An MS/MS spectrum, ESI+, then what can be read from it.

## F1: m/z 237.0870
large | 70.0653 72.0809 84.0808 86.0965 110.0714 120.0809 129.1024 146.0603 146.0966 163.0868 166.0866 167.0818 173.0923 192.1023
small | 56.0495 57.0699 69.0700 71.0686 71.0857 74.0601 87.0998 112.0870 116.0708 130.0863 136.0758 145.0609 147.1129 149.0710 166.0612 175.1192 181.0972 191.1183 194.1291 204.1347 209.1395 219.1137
Mass differences fit C2H2O3 to 163.0868. The ion is C11H13N2O4+. This scan alone may not settle the call. CE 30.

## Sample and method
Sample origin: Bacteroides uniformis
MS platform: Thermo Orbitrap Exploris 480
Sample: material: culture supernatant; strain: strain F8; medium: tryptic soy broth; chromatography: Reversed phase; CORTECS UPLC T3 (50 x 2.1mm, 1.6um); sample source: Human gut bacteria; condition: MECFS
Title: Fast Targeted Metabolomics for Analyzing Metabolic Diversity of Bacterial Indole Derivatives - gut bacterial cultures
